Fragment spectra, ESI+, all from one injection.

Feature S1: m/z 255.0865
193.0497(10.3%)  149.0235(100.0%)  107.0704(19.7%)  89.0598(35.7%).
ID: [M+H]+ of C12H14O6; best candidate, uncertain: 2-[2-(2-hydroxyethoxy)ethoxycarbonyl]benzoic acid, O=C(O)c1ccccc1C(=O)OCCOCCO. Likely class: Benzene and substituted derivatives. (p = 0.57). Observed at 4.5 min.
Annotated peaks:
- 89.0598 C4H9O2+
- 107.0704 C4H11O3+
- 149.0235 C8H5O3+
- 193.0497 C10H9O4+
Structure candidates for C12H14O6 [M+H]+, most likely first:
- 2-[2-(2-hydroxyethoxy)ethoxycarbonyl]benzoic acid, O=C(O)c1ccccc1C(=O)OCCOCCO, p=57%
- bis(2-hydroxyethyl) benzene-1,2-dicarboxylate, O=C(OCCO)c1ccccc1C(=O)OCCO, p=5%
- something else, p=38%

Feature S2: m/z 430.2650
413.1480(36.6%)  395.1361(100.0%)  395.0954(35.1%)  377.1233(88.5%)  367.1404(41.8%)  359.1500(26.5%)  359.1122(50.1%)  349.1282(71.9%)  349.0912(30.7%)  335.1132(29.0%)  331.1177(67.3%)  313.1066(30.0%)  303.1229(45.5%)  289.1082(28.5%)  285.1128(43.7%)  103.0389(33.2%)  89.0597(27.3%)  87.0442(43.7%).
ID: Ion C18H40NO10+, likely [M+NH4]+ of C18H36O10; structure open. Some main peaks are unassigned, so the spectrum may be mixed. Observed at 3.8 min.

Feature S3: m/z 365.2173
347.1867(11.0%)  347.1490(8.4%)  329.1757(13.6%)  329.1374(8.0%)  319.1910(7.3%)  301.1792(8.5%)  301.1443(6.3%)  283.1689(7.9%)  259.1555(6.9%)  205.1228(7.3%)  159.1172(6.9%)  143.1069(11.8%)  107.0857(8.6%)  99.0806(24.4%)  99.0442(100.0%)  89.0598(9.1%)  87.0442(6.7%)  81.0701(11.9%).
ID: Best ion formula, uncertain: C17H33O8+. (p = 0.54). Observed at 6.1 min.
Annotated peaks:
- 81.0701 C6H9+
- 87.0442 C4H7O2+
- 89.0598 C4H9O2+
- 99.0442 C5H7O2+
- 99.0806 C6H11O+
- 107.0857 C8H11+
- 143.1069 C8H15O2+
- 159.1172 C12H15+

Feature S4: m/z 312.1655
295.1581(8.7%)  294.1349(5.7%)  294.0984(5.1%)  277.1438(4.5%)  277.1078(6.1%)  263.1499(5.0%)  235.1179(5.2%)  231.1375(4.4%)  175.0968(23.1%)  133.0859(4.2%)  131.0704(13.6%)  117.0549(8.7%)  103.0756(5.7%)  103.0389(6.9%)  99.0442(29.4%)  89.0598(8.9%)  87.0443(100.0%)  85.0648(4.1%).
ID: Ion C12H26NO8+, likely [M+NH4]+ of C12H22O8; structure open. Likely class: Carboxylic acids and derivatives. (p = 0.86). Observed at 4.1 min.
Annotated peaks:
- 85.0648 C5H9O+
- 87.0443 C4H7O2+
- 89.0598 C4H9O2+
- 99.0442 C5H7O2+
- 103.0389 C4H7O3+
- 103.0756 C5H11O2+
- 117.0549 C5H9O3+
- 131.0704 C6H11O3+
- 133.0859 C6H13O3+
- 175.0968 C8H15O4+
- 235.1179 C10H19O6+

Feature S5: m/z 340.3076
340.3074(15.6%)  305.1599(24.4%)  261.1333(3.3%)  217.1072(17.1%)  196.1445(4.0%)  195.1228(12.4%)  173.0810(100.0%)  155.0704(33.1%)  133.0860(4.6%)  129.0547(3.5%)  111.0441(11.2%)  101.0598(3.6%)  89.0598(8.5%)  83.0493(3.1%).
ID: Low-mass fragments fit 111.0441 C6H7O2+, 89.0598 C4H9O2+. Observed at 4.3 min.

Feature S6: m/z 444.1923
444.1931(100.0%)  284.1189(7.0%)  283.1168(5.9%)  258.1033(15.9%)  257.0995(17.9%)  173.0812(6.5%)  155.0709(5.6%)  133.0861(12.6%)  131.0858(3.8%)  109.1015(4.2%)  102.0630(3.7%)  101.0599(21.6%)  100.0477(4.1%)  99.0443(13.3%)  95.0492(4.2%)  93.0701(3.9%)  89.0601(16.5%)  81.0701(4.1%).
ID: Best ion formula, uncertain: C19H32NaO10+. What was isolated is the M+1 isotope of that ion. (p = 0.77). Observed at 7.3 min.

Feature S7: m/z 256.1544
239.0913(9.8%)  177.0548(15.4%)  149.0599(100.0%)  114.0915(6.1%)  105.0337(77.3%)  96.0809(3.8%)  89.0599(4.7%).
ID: Ion C13H22NO4+, likely [M+NH4]+ of C13H18O4; structure open. Some main peaks are unassigned, so the spectrum may be mixed. Observed at 6.2 min.

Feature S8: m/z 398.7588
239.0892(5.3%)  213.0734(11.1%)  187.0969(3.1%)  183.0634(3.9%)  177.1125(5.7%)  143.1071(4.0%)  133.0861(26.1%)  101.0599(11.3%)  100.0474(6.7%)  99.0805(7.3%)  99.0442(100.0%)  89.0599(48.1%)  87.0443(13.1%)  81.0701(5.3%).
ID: Low-mass fragments fit 133.0861 C6H13O3+, 101.0599 C5H9O2+, 99.0805 C6H11O+, 99.0442 C5H7O2+, 89.0599 C4H9O2+, 87.0443 C4H7O2+, 81.0701 C6H9+. Often a marker: 133.0861 (polyethylene glycol unit), 89.0599 (polyethylene glycol unit); isomers are possible. Observed at 7.1 min.

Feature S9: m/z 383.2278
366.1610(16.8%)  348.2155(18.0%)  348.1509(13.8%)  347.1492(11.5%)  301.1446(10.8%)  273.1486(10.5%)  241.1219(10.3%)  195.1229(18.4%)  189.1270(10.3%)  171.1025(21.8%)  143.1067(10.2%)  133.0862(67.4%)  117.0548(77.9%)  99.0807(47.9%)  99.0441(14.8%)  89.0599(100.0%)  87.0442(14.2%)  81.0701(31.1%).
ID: Ion C17H35O9+, likely [M+H]+ of C17H34O9; structure open. A better scan would help confirm this. (p = 0.90). Observed at 5.5 min.
Annotated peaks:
- 81.0701 C6H9+
- 87.0442 C4H7O2+
- 89.0599 C4H9O2+
- 99.0441 C5H7O2+
- 99.0807 C6H11O+
- 117.0548 C5H9O3+
- 133.0862 C6H13O3+
- 143.1067 C8H15O2+
- 171.1025 C9H15O3+
- 189.1270 C13H17O+
- 195.1229 C8H19O5+

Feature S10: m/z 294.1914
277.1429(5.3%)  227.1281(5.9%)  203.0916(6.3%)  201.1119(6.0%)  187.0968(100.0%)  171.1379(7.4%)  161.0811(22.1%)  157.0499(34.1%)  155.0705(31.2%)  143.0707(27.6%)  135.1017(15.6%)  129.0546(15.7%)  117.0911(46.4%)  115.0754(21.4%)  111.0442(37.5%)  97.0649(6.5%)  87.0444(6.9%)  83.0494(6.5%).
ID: Ion C13H28NO6+, likely [M+NH4]+ of C13H24O6; structure open. (p = 0.98). Observed at 7.2 min.
Annotated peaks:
- 83.0494 C5H7O+
- 87.0444 C4H7O2+
- 97.0649 C6H9O+
- 111.0442 C6H7O2+
- 115.0754 C6H11O2+
- 117.0911 C6H13O2+
- 129.0546 C6H9O3+
- 135.1017 C6H15O3+
- 143.0707 C7H11O3+
- 155.0705 C8H11O3+
- 157.0499 C7H9O4+
- 161.0811 C7H13O4+
- 171.1379 C10H19O2+
- 201.1119 C10H17O4+
- 227.1281 C12H19O4+

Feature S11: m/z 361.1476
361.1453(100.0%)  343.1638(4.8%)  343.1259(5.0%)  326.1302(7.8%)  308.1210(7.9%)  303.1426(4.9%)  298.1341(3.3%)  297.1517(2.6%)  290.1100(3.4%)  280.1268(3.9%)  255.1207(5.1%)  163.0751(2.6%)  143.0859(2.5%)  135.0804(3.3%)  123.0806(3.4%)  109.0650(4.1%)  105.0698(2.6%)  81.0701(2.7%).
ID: Ion C14H26NaO9+, likely [M+Na]+ of C14H26O9; structure open. Another ion of the same compound would help confirm this. (p = 0.88). Observed at 4.3 min.
Annotated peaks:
- 81.0701 C6H9+
- 105.0698 C8H9+
- 109.0650 C7H9O+
- 123.0806 C8H11O+
- 135.0804 C9H11O+
- 143.0859 C11H11+
- 163.0751 C10H11O2+
- 255.1207 C11H20NaO5+
- 303.1426 C12H24NaO7+
- 361.1453 C14H26NaO9+ (precursor)

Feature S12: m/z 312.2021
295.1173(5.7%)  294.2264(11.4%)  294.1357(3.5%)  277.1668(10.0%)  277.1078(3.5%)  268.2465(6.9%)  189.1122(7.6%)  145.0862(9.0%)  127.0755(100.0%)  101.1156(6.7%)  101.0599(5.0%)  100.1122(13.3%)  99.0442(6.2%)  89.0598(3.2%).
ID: Low-mass fragments fit 100.1122 C6H14N+, 99.0442 C5H7O2+. Tentative formulas, best first: C13H30NO7+ 0.17. Observed at 4.5 min.

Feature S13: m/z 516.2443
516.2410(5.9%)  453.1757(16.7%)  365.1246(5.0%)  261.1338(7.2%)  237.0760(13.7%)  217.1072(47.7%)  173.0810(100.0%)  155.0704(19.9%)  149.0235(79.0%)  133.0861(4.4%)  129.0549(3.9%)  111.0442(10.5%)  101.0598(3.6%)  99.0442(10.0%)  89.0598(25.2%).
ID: Ion C24H38NO11+, likely [M+NH4]+ of C24H34O11; structure open. (p = 0.80). Observed at 6.6 min.
Annotated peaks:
- 89.0598 C4H9O2+
- 99.0442 C5H7O2+
- 111.0442 C6H7O2+
- 133.0861 C6H13O3+
- 149.0235 C8H5O3+
- 155.0704 C8H11O3+
- 173.0810 C8H13O4+
- 217.1072 C10H17O5+
- 237.0760 C12H13O5+
- 261.1338 C12H21O6+
- 453.1757 C22H29O10+
- 516.2410 C24H38NO11+ (precursor)

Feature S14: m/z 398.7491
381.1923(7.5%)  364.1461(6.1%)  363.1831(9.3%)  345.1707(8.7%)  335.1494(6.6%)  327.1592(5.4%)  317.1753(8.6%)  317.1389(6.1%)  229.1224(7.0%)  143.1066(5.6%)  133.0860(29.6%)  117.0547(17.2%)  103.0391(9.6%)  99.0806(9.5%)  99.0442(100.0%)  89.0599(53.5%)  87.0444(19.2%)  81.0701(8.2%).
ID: Low-mass fragments fit 143.1066 C8H15O2+, 133.0860 C6H13O3+, 117.0547 C5H9O3+, 103.0391 C4H7O3+, 99.0806 C6H11O+, 99.0442 C5H7O2+, 89.0599 C4H9O2+, 87.0444 C4H7O2+, 81.0701 C6H9+. Often a marker: 133.0860 (polyethylene glycol unit), 89.0599 (polyethylene glycol unit); isomers are possible. Observed at 6.1 min.

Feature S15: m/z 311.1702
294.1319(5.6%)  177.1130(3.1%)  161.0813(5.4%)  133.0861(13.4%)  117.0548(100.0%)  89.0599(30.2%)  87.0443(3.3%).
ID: [M+H]+ of C13H26O8; best candidate, uncertain: COC(=O)COCCOCCOCCOCCOCCO. Likely class: Carboxylic acids and derivatives. (p = 0.62). Observed at 3.8 min.
Annotated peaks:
- 89.0599 C4H9O2+
- 117.0548 C5H9O3+
- 133.0861 C6H13O3+
- 161.0813 C7H13O4+
Structure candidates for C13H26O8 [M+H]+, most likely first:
- COC(=O)COCCOCCOCCOCCOCCO, p=62%
- something else, p=38%

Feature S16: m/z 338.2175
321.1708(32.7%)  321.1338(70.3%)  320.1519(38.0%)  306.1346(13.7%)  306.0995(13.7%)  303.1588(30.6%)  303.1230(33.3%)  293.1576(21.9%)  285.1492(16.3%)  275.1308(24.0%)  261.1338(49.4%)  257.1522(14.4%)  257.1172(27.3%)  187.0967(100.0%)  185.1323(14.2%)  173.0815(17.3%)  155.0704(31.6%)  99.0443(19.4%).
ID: Best ion formula, uncertain: C15H32NO7+. The call may need more than this one scan. Some main peaks are unassigned, so the spectrum may be mixed. Observed at 5.3 min.

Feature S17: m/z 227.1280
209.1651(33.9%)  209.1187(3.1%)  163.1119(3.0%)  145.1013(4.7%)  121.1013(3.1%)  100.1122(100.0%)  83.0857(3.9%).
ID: Best ion formula, uncertain: C12H19O4+. A better scan would help confirm this. Some main peaks are unassigned, so the spectrum may be mixed. Observed at 4.2 min.

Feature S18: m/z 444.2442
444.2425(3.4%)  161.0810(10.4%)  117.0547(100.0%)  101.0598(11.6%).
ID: [M+NH4]+ of C18H34O11; best candidate, uncertain: COC(=O)COCCOCCOCCOCCOCCOCCOCC(=O)OC. Likely class: Carboxylic acids and derivatives. (p = 0.65). Observed at 5.3 min.
Annotated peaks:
- 101.0598 C5H9O2+
- 117.0547 C5H9O3+
- 161.0810 C7H13O4+
- 444.2425 C18H38NO11+ (precursor)
Structure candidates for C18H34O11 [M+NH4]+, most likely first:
- COC(=O)COCCOCCOCCOCCOCCOCCOCC(=O)OC, p=65%
- O=C(O)CCOCCOCCOCCOCCOCCOCCOCCC(=O)O, p=9%
- something else, p=26%

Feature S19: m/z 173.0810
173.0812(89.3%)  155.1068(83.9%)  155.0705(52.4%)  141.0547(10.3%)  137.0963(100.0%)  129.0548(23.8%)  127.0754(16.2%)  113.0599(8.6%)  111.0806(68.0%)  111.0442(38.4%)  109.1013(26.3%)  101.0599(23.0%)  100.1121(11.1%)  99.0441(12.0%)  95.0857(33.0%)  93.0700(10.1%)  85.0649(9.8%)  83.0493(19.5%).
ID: Ion formula C8H13O4+; adduct and structure open. May be an in-source fragment. (p = 0.98). Observed at 3.8 min.
Annotated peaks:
- 83.0493 C5H7O+
- 85.0649 C5H9O+
- 93.0700 C7H9+
- 95.0857 C7H11+
- 99.0441 C5H7O2+
- 101.0599 C5H9O2+
- 111.0442 C6H7O2+
- 111.0806 C7H11O+
- 113.0599 C6H9O2+
- 127.0754 C7H11O2+
- 129.0548 C6H9O3+
- 141.0547 C7H9O3+
- 155.0705 C8H11O3+
- 173.0812 C8H13O4+ (precursor)

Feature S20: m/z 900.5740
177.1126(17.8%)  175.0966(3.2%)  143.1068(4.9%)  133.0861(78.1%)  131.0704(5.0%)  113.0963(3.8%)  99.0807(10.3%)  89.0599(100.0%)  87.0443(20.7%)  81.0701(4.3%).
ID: Best ion formula, uncertain: C40H86NO20+. (p = 0.51). Observed at 6.2 min.
Annotated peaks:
- 81.0701 C6H9+
- 87.0443 C4H7O2+
- 89.0599 C4H9O2+
- 99.0807 C6H11O+
- 131.0704 C6H11O3+
- 133.0861 C6H13O3+
- 143.1068 C8H15O2+
- 177.1126 C8H17O4+

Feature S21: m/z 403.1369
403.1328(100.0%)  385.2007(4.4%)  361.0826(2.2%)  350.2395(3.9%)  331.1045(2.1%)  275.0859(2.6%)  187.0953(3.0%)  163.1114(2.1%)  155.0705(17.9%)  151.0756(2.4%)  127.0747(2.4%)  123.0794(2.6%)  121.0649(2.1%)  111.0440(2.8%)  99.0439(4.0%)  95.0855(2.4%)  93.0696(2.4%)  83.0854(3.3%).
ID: Low-mass fragments fit 163.1114 C11H15O+, 155.0705 C8H11O3+, 151.0756 C9H11O2+, 121.0649 C8H9O+, 111.0440 C6H7O2+, 99.0439 C5H7O2+, 95.0855 C7H11+, 93.0696 C7H9+, 83.0854 C6H11+. Observed at 7.2 min.

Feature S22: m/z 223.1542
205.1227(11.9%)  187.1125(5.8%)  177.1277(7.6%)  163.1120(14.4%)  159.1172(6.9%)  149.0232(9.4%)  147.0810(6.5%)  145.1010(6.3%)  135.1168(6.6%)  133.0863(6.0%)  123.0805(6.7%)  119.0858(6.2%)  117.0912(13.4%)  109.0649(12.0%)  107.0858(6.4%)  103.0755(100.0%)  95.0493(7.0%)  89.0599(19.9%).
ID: Tentatively Tetraglyme, COCCOCCOCCOCCOC or a related isomer (C10H22O5, [M+H]+). (p = 0.66). Observed at 3.8 min.
Annotated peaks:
- 89.0599 C4H9O2+
- 95.0493 C6H7O+
- 103.0755 C5H11O2+
- 107.0858 C8H11+
- 109.0649 C7H9O+
- 117.0912 C6H13O2+
- 119.0858 C9H11+
- 123.0805 C8H11O+
- 133.0863 C6H13O3+
Structure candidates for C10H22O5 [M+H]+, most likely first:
- Tetraglyme, COCCOCCOCCOCCOC, p=19%
- something else, p=81%

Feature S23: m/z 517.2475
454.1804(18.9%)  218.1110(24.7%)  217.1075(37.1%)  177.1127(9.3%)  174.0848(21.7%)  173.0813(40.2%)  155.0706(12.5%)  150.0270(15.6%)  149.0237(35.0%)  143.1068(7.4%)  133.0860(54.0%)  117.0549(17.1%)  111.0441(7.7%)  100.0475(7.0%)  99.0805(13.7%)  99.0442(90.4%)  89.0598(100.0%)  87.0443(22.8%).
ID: Ion C24H38NO11+, likely [M+NH4]+ of C24H34O11; structure open. What was isolated is the M+1 isotope of that ion. (p = 0.73). Observed at 6.6 min.

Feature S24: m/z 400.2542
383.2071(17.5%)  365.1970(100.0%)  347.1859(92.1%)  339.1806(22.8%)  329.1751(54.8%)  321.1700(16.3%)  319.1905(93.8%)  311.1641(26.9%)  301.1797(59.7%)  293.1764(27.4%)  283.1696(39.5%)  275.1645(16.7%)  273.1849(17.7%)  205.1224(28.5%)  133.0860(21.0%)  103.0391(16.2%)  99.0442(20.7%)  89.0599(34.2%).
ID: Best ion formula, uncertain: C17H38NO9+. Another ion of the same compound would help confirm this. Some main peaks are unassigned, so the spectrum may be mixed. Observed at 6.1 min.

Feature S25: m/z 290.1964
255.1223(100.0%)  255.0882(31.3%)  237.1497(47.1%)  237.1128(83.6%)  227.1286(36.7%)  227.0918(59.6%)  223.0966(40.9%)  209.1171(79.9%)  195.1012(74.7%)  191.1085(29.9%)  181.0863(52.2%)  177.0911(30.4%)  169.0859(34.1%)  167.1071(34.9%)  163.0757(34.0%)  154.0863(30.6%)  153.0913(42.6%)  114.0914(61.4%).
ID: Best ion formula, uncertain: C14H28NO5+. A better scan would help confirm this. Observed at 4.2 min.

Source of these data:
Instrument: Q Exactive
Run details: run type: blank
Dataset: Moorea2021 Diel PearlJam Recharge
